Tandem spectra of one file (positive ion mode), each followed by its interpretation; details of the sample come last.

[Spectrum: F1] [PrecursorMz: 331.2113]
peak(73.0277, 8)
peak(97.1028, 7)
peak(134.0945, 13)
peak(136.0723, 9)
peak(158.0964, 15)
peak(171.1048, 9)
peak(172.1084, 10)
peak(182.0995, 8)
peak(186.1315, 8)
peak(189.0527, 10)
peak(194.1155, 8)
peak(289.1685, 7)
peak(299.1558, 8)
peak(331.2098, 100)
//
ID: By mass alone: 172.1084 C7H14N3O2+, 158.0964 C11H12N+. It comes off at 27.0 min.

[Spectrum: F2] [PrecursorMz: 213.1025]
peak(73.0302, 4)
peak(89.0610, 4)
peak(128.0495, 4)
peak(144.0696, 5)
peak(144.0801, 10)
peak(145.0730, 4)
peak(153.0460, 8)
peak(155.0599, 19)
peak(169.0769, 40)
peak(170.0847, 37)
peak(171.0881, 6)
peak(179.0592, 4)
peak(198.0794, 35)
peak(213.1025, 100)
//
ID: Peaks explained: 169.0769 C11H9N2+, 155.0599 C10H7N2+. Likely Harmine, COc1ccc2c(c1)[nH]c1c(C)nccc12 (C13H12N2O, [M+H]+). Class: Harmala alkaloids. It comes off at 27.0 min.
Candidates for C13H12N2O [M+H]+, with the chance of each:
  0.84 Harmine, COc1ccc2c(c1)[nH]c1c(C)nccc12
  0.16 none of these

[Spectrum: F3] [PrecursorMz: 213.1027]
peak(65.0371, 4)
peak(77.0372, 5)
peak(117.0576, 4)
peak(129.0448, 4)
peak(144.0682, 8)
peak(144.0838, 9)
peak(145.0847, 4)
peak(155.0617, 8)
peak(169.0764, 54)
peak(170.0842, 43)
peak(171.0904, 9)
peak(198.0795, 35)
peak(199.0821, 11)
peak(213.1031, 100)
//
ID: Ion C13H13N2O+, likely [M+H]+ of C13H12N2O; structure open. A better scan would help confirm this. It comes off at 27.0 min.
Candidates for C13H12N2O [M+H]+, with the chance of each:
  0.24 Harmine, COc1ccc2c(c1)[nH]c1c(C)nccc12
  0.10 6-Methoxyharman, COc1ccc2[nH]c3c(C)nccc3c2c1
  0.66 none of these

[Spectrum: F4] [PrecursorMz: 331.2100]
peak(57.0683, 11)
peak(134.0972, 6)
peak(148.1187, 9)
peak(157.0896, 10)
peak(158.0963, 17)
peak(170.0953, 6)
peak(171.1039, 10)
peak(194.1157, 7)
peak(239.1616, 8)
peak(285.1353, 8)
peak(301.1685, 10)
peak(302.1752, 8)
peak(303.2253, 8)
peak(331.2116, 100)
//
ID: By mass alone: 134.0972 C9H12N+. It comes off at 27.0 min.

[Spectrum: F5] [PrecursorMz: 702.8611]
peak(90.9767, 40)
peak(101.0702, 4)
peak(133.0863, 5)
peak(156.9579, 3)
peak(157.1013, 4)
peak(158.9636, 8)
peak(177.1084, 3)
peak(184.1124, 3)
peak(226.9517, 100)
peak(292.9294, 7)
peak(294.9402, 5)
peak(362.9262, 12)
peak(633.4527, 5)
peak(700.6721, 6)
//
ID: Reads as salt cluster ion (C7H14O21P2Na9+). A better scan would help confirm this. It comes off at 27.0 min.

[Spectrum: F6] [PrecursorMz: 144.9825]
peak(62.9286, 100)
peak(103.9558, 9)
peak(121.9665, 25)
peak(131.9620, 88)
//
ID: Reads as inorganic or metal-containing ion. It comes off at 27.0 min.

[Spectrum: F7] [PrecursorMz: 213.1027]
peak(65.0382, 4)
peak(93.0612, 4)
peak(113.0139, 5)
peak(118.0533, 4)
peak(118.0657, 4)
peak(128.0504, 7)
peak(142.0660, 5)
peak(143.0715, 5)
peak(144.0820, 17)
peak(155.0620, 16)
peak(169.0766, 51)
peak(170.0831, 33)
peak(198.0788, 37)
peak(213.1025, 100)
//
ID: Ion C13H13N2O+, likely [M+H]+ of C13H12N2O; structure open. A better scan would help confirm this. It comes off at 27.0 min.
Candidates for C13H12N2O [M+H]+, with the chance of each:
  0.24 Harmine, COc1ccc2c(c1)[nH]c1c(C)nccc12
  0.10 6-Methoxyharman, COc1ccc2[nH]c3c(C)nccc3c2c1
  0.66 none of these

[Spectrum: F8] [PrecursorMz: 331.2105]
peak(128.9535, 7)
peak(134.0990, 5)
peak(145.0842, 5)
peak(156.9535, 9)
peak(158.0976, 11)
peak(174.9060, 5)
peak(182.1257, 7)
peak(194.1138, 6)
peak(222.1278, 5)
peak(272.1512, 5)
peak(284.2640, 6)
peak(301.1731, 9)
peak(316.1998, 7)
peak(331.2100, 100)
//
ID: Unknown. It comes off at 27.0 min.

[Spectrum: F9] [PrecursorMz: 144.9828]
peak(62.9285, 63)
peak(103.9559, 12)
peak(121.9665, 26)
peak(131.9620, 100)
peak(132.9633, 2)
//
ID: Reads as inorganic or metal-containing ion. It comes off at 27.0 min.

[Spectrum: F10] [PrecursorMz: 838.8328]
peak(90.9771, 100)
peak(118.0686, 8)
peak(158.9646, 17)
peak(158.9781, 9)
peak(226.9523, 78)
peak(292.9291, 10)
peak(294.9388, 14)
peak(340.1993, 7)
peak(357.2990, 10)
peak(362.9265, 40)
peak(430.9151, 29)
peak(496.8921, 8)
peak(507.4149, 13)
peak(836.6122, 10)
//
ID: Unknown. It comes off at 27.0 min.

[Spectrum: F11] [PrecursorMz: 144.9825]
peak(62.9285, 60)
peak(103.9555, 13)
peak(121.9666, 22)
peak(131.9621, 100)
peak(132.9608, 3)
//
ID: Reads as inorganic or metal-containing ion. It comes off at 27.0 min.

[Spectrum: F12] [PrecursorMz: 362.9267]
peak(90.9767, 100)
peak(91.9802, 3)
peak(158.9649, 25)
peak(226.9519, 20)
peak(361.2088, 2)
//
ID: Reads as inorganic or metal-containing ion. It comes off at 27.0 min.

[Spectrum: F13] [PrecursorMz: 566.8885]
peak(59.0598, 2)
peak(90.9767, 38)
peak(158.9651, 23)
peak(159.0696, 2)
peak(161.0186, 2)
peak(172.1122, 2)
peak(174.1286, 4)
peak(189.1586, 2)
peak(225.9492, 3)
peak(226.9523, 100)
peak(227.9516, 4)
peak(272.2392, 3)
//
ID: Reads as inorganic or metal-containing ion. It comes off at 27.0 min.

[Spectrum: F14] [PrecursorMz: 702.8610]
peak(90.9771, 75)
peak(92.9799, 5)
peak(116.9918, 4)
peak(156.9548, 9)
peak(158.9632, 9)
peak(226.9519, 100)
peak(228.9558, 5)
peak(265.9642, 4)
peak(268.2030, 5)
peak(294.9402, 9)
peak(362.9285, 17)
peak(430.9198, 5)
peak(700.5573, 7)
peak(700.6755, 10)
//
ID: Reads as salt cluster ion (C7H14O21P2Na9+). A better scan would help confirm this. It comes off at 27.0 min.

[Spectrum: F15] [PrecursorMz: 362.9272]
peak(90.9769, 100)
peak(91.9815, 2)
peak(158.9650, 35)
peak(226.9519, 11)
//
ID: Reads as salt cluster ion (C5H5O10Na6+). It comes off at 27.0 min.

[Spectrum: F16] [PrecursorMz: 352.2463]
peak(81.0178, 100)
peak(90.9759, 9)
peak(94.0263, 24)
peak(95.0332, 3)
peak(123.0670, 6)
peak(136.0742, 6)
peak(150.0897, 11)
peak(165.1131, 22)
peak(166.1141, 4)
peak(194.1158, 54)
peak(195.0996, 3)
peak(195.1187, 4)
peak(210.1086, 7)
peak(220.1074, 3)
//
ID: Assigned ions: 194.1158 C9H17NNaO2+, 165.1131 C7H17O4+, 94.0263 C3H5NNaO+, 81.0178 CH5O4+. Ion C18H35NNaO4+, likely [M+Na]+ of C18H35NO4; structure open. It comes off at 27.0 min.
Candidates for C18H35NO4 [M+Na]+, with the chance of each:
  0.19 CCCCCCCCC1OOC(CCCCCCCC(N)=O)O1 (in silico)
  0.81 none of these

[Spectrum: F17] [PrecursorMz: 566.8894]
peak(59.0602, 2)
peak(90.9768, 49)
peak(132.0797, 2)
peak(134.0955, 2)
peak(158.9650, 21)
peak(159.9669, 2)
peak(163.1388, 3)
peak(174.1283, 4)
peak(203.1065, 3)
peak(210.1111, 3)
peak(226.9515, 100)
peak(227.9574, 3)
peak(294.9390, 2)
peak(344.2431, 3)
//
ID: Reads as inorganic or metal-containing ion. It comes off at 27.0 min.

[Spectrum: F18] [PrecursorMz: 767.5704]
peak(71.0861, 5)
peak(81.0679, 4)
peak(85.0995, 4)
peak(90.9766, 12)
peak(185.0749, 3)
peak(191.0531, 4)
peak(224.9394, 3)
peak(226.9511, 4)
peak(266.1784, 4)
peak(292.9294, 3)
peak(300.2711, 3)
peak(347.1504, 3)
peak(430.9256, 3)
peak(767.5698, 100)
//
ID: By mass alone: 71.0861 C5H11+. It comes off at 27.0 min.

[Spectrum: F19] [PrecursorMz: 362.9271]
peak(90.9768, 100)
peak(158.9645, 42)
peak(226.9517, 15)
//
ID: Reads as salt cluster ion (C5H5O10Na6+). It comes off at 27.0 min.

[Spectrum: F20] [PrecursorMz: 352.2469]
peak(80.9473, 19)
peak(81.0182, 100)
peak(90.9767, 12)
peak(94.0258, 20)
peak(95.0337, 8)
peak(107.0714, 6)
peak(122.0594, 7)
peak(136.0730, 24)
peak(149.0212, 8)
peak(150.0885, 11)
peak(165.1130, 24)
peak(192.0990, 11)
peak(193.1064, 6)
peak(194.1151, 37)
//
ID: Main product ions: 194.1151 C9H17NNaO2+, 81.0182 CH5O4+. Ion C18H35NNaO4+, likely [M+Na]+ of C18H35NO4; structure open. It comes off at 27.0 min.
Candidates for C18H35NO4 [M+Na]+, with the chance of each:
  0.19 CCCCCCCCC1OOC(CCCCCCCC(N)=O)O1 (in silico)
  0.81 none of these

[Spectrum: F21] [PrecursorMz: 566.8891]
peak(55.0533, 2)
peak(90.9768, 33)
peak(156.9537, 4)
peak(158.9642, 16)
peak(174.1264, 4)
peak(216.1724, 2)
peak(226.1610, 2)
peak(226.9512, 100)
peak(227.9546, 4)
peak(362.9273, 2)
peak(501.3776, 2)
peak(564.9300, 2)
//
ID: Reads as inorganic or metal-containing ion. It comes off at 27.0 min.

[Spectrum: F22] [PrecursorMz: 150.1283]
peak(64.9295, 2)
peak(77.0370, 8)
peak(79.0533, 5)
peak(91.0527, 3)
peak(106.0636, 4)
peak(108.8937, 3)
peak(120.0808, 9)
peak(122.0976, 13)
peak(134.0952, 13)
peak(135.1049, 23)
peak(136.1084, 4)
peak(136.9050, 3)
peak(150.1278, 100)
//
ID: The ion is C10H16N+. A better scan would help confirm this. It comes off at 27.0 min.

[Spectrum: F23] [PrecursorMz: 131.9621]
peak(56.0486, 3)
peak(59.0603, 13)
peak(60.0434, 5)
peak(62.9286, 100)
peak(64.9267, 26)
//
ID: Reads as inorganic or metal-containing ion. It comes off at 27.0 min.

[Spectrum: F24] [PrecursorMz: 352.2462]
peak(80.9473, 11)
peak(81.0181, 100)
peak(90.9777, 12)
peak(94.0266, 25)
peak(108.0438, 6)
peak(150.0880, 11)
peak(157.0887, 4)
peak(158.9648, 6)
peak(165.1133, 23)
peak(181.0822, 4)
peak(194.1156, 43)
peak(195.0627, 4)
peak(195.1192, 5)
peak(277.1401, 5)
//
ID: Peaks explained: 194.1156 C9H17NNaO2+, 165.1133 C7H17O4+, 94.0266 C3H5NNaO+, 81.0181 CH5O4+. Ion C18H35NNaO4+, likely [M+Na]+ of C18H35NO4; structure open. It comes off at 27.0 min.
Candidates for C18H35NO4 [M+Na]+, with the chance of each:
  0.19 CCCCCCCCC1OOC(CCCCCCCC(N)=O)O1 (in silico)
  0.81 none of these

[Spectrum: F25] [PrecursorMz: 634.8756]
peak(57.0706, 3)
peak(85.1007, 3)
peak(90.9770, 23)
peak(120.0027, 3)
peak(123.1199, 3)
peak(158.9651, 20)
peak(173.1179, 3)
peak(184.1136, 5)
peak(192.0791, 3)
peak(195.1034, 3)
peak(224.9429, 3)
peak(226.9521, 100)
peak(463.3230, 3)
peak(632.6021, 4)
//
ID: Reads as inorganic or metal-containing ion. It comes off at 27.0 min.

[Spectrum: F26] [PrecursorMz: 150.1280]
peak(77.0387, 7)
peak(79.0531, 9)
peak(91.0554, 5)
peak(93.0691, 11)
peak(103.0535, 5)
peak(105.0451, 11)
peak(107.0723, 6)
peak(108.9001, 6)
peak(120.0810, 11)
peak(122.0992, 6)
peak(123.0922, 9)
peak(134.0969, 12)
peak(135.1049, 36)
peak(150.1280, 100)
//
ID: The ion is C10H16N+. A better scan would help confirm this. It comes off at 27.0 min.

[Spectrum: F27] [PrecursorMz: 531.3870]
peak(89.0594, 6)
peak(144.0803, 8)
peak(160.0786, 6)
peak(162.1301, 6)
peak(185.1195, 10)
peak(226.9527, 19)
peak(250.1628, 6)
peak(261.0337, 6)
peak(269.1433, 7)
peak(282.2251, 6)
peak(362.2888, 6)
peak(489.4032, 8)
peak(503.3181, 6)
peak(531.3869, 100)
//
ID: By mass alone: 89.0594 C4H9O2+. Often a marker: 89.0594 (polyethylene glycol unit); isomers are possible. It comes off at 27.0 min.

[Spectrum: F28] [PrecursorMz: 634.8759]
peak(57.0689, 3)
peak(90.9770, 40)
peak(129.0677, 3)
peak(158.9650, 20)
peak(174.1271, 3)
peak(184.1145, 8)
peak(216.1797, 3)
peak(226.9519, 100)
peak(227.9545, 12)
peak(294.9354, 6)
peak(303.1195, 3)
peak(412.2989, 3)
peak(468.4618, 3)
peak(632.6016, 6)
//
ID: Reads as inorganic or metal-containing ion. It comes off at 27.0 min.

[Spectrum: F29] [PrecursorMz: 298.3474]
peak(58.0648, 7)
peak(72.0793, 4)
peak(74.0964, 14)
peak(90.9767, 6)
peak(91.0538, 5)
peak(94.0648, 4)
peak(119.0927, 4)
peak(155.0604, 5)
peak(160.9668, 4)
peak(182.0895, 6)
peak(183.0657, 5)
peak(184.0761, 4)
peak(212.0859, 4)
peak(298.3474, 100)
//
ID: Main product ions: 74.0964 C4H12N+, 58.0648 C3H8N+. The ion is C20H44N+. It comes off at 27.0 min.

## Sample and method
Sample origin: Pseudomonas aeruginosa
MS platform: timsTOF Pro
Sample: material: bacterial cell pellet; medium: LB medium; strain: isolate MHH16563; extract: methanol; method: reversed-phase C18 LC-MS, ESI positive, timsTOF Pro; time: grown to OD600 about 2
Dataset: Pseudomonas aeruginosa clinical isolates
Tags: Pseudomonas aeruginosa
